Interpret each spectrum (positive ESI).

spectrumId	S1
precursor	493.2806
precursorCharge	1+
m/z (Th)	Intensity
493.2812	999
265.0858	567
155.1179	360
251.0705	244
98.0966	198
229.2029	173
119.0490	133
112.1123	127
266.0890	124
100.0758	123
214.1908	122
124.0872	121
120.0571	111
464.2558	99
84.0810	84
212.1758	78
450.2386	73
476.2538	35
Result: [M+H]+ of C28H36N4O4; a weak lead is O=C1C2c3cc(ccc3OC2c2ccc(O)cc2)C2CC(O)=NCCCN1CCCCNCCCN2 or something close to it. Likely class: 2-arylbenzofuran flavonoids. RT 115 s.
Annotated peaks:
- m/z 84.0810 C5H10N+
- m/z 98.0966 C6H12N+
- m/z 100.0758 C5H10NO+
- m/z 112.1123 C7H14N+
- m/z 119.0490 C8H7O+
- m/z 120.0571 C8H8O+•
- m/z 124.0872 C6H10N3+
- m/z 155.1179 C8H15N2O+
- m/z 212.1758 C11H22N3O+
- m/z 214.1908 C11H24N3O+
- m/z 229.2029 C11H25N4O+
- m/z 251.0705 C16H11O3+
- m/z 265.0858 C17H13O3+
- m/z 450.2386 C26H32N3O4+ (C2H5N lost)
- m/z 464.2558 C27H34N3O4+ (CH3N lost)
- m/z 476.2538 C28H34N3O4+ (NH3 lost)
- m/z 493.2812 C28H37N4O4+ precursor
Structure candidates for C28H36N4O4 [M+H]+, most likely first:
- O=C1C2c3cc(ccc3OC2c2ccc(O)cc2)C2CC(O)=NCCCN1CCCCNCCCN2, p=35%
- O=C1CC2NCCCNCCCCN(CCCN1)C(=O)C=Cc1ccc(O)c(c1)Oc1ccc2cc1, p=12%
- O=C1CC2NCCCNCCCCN(CCCN1)C(=O)C1c3c(cccc32)OC1c1ccc(O)cc1, p=11%
- O=C1CC2NCCCCNCCCN(CCCN1)C(=O)C1c3cc2ccc3OC1c1ccc(O)cc1, p=6%
- not listed, p=36%

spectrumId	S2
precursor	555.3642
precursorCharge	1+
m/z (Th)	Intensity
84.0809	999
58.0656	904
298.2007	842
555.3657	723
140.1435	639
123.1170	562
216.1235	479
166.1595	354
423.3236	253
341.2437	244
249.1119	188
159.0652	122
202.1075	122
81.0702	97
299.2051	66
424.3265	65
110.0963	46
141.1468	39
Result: C29H51N2O8+; most likely C29H50N2O8 as [M+H]+. No structure assigned. RT 116 s.
Annotated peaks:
- m/z 58.0656 C3H8N+
- m/z 81.0702 C6H9+
- m/z 84.0809 C5H10N+
- m/z 110.0963 C7H12N+
- m/z 123.1170 C9H15+
- m/z 140.1435 C9H18N+
- m/z 159.0652 C7H11O4+
- m/z 166.1595 C11H20N+
- m/z 202.1075 C9H16NO4+
- m/z 216.1235 C10H18NO4+
- m/z 249.1119 C14H17O4+
- m/z 298.2007 C16H28NO4+
- m/z 341.2437 C18H33N2O4+
- m/z 423.3236 C24H43N2O4+
- m/z 555.3657 C29H51N2O8+ precursor

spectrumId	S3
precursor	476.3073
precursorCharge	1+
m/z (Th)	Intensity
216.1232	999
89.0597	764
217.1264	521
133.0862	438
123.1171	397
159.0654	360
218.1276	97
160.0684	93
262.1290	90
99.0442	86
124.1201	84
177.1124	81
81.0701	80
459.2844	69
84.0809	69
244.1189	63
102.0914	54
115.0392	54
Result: Tentative composition C20H46NO11+. This scan alone may not settle the call. RT 117 s.
Annotated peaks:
- m/z 81.0701 C6H9+
- m/z 89.0597 C4H9O2+
- m/z 99.0442 C5H7O2+
- m/z 115.0392 C5H7O3+
- m/z 123.1171 C9H15+
- m/z 133.0862 C6H13O3+
- m/z 159.0654 C7H11O4+
- m/z 177.1124 C8H17O4+
- m/z 216.1232 C10H18NO4+
- m/z 244.1189 C11H18NO5+

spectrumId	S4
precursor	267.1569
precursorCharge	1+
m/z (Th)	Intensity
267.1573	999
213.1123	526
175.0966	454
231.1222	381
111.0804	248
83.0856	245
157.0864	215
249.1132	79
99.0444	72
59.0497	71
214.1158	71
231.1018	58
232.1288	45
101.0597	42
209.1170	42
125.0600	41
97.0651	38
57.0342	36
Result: C13H24NaO4+; most likely C13H24O4 as [M+Na]+. No structure assigned. RT 114 s.
Annotated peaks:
- m/z 57.0342 C3H5O+
- m/z 59.0497 C3H7O+
- m/z 83.0856 C6H11+
- m/z 97.0651 C6H9O+
- m/z 99.0444 C5H7O2+
- m/z 101.0597 C5H9O2+
- m/z 111.0804 C7H11O+
- m/z 125.0600 C7H9O2+
- m/z 157.0864 C8H13O3+
- m/z 175.0966 C8H15O4+ (C5H9Na lost)
- m/z 267.1573 C13H24NaO4+ precursor

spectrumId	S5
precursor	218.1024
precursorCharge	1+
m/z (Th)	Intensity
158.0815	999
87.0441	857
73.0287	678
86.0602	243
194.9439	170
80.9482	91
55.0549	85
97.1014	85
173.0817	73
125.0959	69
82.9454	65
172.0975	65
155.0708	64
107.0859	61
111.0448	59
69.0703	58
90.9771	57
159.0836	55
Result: C9H16NO5+; most likely C9H15NO5 as [M+H]+. No structure assigned. RT 116 s.
Annotated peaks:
- m/z 55.0549 C4H7+
- m/z 69.0703 C5H9+
- m/z 73.0287 C3H5O2+
- m/z 86.0602 C4H8NO+
- m/z 87.0441 C4H7O2+
- m/z 97.1014 C7H13+
- m/z 107.0859 C8H11+
- m/z 111.0448 C6H7O2+
- m/z 125.0959 C8H13O+ (CH3NO4 lost)
- m/z 155.0708 C8H11O3+ (CH5NO2 lost)
- m/z 158.0815 C7H12NO3+ (C2H4O2 lost)
- m/z 172.0975 C8H14NO3+ (CH2O2 lost)
- m/z 173.0817 C8H13O4+ (CH3NO lost)

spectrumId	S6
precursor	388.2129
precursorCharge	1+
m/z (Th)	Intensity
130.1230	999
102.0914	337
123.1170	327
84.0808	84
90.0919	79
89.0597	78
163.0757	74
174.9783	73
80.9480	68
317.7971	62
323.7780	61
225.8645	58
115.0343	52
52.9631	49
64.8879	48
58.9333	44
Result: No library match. Candidate ion formulas, none certain: C22H30NO5+ (60% of fragment height). By mass alone: 123.1170 C9H15+, 90.0919 C4H12NO+, 89.0597 C4H9O2+, 84.0808 C5H10N+. RT 113 s.

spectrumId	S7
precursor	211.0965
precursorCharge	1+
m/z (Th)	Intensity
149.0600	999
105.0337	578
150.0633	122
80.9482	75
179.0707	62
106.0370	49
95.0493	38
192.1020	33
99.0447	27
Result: [M+H]+ of C11H14O4; a weak lead is 2-(2-Hydroxyethoxy)ethyl benzoate, O=C(OCCOCCO)c1ccccc1 or something close to it. Likely class: Benzene and substituted derivatives. RT 117 s.
Annotated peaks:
- m/z 105.0337 C7H5O+
- m/z 149.0600 C9H9O2+ (C2H6O2 lost)
- m/z 179.0707 C10H11O3+ (CH4O lost)
Structure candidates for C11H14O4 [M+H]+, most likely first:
- 2-(2-Hydroxyethoxy)ethyl benzoate, O=C(OCCOCCO)c1ccccc1, p=44%
- not listed, p=56%

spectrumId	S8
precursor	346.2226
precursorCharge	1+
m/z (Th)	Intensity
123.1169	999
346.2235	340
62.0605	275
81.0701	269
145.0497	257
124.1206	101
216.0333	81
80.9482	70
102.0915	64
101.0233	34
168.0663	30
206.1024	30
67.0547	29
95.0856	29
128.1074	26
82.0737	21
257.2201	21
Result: C17H32NO6+; most likely C17H31NO6 as [M+H]+. No structure assigned. RT 118 s.
Annotated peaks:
- m/z 62.0605 C2H8NO+
- m/z 81.0701 C6H9+
- m/z 102.0915 C5H12NO+
- m/z 123.1169 C9H15+
- m/z 145.0497 C6H9O4+
- m/z 346.2235 C17H32NO6+ precursor
Structure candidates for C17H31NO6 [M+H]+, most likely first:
- CC1(C)CC(OC(=O)CCC(=O)OCCO)CC(C)(C)N1CCO (in silico), p=14%
- not listed, p=86%

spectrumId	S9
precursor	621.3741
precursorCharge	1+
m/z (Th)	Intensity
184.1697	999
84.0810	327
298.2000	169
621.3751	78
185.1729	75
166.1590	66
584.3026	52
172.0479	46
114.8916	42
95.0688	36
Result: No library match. No formula scored well. By mass alone: 166.1590 C11H20N+, 84.0810 C5H10N+. RT 112 s.

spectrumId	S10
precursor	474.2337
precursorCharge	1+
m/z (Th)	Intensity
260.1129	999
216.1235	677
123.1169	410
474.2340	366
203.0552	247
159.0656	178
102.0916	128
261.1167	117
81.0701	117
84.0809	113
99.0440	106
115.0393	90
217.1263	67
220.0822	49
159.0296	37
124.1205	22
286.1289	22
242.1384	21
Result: Tentative composition C22H36NO10+. RT 118 s.
Annotated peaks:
- m/z 81.0701 C6H9+
- m/z 84.0809 C5H10N+
- m/z 99.0440 C5H7O2+
- m/z 102.0916 C5H12NO+
- m/z 115.0393 C5H7O3+
- m/z 123.1169 C9H15+
- m/z 159.0656 C7H11O4+
- m/z 203.0552 C8H11O6+
- m/z 216.1235 C10H18NO4+
- m/z 220.0822 C8H14NO6+
- m/z 260.1129 C11H18NO6+
- m/z 474.2340 C22H36NO10+ precursor

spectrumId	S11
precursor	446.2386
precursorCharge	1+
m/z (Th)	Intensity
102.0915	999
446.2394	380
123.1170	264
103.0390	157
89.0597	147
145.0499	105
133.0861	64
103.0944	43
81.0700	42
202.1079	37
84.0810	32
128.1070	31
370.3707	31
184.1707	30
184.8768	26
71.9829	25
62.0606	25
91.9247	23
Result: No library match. Candidate ion formulas, none certain: C21H36NO9+ (82% of fragment height). Assuming C21H36NO9+: fragments: 145.0499 C6H9O4+, 133.0861 C6H13O3+, 123.1170 C9H15+, 103.0390 C4H7O3+, 89.0597 C4H9O2+, 81.0700 C6H9+. RT 112 s.

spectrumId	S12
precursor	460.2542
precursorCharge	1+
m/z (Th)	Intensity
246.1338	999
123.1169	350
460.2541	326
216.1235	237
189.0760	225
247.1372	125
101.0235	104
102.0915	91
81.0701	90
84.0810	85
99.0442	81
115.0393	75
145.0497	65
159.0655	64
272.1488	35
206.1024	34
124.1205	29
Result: C22H38NO9+; most likely C22H37NO9 as [M+H]+. No structure assigned. RT 117 s.
Annotated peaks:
- m/z 81.0701 C6H9+
- m/z 84.0810 C5H10N+
- m/z 99.0442 C5H7O2+
- m/z 101.0235 C4H5O3+
- m/z 102.0915 C5H12NO+
- m/z 115.0393 C5H7O3+
- m/z 123.1169 C9H15+
- m/z 145.0497 C6H9O4+
- m/z 159.0655 C7H11O4+
- m/z 189.0760 C8H13O5+
- m/z 216.1235 C10H18NO4+
- m/z 246.1338 C11H20NO5+
- m/z 460.2541 C22H38NO9+ precursor
Structure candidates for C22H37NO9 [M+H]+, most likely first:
- COC(=O)CCC(=O)OC1CC(C)(C)N(CCOC(=O)CCC(=O)OCCO)C(C)(C)C1 (in silico), p=20%
- not listed, p=80%

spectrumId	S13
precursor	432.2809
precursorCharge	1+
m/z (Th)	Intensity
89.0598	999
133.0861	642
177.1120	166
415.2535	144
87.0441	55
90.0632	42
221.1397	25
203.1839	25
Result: Likely Nonaethylene glycol, OCCOCCOCCOCCOCCOCCOCCOCCOCCO (C18H38O10, [M+NH4]+). Likely class: Organooxygen compounds. RT 112 s.
Annotated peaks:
- m/z 87.0441 C4H7O2+
- m/z 89.0598 C4H9O2+
- m/z 133.0861 C6H13O3+
- m/z 177.1120 C8H17O4+
- m/z 415.2535 C18H39O10+ (NH3 lost)
Structure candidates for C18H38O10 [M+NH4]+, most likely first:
- Nonaethylene glycol, OCCOCCOCCOCCOCCOCCOCCOCCOCCO, p=88%
- not listed, p=12%

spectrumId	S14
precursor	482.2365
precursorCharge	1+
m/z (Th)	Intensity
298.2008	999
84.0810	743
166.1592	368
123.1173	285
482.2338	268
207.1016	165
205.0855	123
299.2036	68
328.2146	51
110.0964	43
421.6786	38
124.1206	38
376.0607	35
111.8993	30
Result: C22H37NNaO9+; most likely C22H37NO9 as [M+Na]+. No structure assigned. This ion alone may not settle the call. RT 117 s.
Annotated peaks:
- m/z 84.0810 C5H10N+
- m/z 110.0964 C7H12N+
- m/z 123.1173 C9H15+
- m/z 166.1592 C11H20N+
- m/z 205.0855 C12H13O3+
- m/z 207.1016 C12H15O3+
- m/z 482.2338 C22H37NNaO9+ precursor

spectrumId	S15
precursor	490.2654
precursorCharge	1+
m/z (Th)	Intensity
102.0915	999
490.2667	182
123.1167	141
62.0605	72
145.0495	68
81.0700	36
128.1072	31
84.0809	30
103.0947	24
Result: Tentative composition C23H40NO10+. This scan alone may not settle the call. RT 114 s.
Annotated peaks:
- m/z 62.0605 C2H8NO+
- m/z 102.0915 C5H12NO+
- m/z 123.1167 C9H15+
- m/z 145.0495 C6H9O4+
- m/z 490.2667 C23H40NO10+ precursor

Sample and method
MS platform: Q Exactive
Sample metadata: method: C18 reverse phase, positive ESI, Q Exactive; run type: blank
